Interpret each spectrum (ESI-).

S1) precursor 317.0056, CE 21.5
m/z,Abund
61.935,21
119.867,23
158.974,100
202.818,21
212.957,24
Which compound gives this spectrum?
Likely inorganic or metal-containing ion. It comes off at 1489 s.

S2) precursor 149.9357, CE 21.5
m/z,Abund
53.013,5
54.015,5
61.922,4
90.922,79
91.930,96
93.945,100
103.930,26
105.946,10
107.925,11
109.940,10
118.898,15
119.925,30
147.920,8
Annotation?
Likely inorganic or metal-containing ion. It comes off at 1491 s.

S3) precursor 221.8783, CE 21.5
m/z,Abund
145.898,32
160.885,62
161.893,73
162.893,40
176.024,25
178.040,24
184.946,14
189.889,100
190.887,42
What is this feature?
Likely inorganic or metal-containing ion. It comes off at 1493 s.

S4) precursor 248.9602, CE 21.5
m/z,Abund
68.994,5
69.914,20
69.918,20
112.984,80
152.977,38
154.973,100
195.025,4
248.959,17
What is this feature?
Likely inorganic or metal-containing ion. It comes off at 1492 s.

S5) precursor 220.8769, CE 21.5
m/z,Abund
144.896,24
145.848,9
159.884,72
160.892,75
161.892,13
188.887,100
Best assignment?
Likely inorganic or metal-containing ion. It comes off at 1490 s.

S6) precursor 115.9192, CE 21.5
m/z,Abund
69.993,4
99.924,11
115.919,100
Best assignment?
Likely inorganic or metal-containing ion. A better scan would help confirm this. It comes off at 1489 s.

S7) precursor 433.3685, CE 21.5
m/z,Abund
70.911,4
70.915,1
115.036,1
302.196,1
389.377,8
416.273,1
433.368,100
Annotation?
The ion is C28H49O3-. It comes off at 1489 s.

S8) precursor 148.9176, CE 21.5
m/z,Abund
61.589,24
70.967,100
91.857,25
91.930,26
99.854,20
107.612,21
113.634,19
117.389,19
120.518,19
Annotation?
Likely inorganic or metal-containing ion. A better scan would help confirm this. It comes off at 1489 s.

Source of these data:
Organism or sample type: Solanum lycopersicum
MS platform: Thermo Q Exactive Plus Orbitrap
Preparation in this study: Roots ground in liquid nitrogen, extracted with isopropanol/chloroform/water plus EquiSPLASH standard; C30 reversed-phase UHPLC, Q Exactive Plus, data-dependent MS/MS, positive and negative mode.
Material: roots
Method: C30 reversed phase, negative mode
Strain: Moneymaker
Treatment: hypoxia (48 h waterlogging)
Extract: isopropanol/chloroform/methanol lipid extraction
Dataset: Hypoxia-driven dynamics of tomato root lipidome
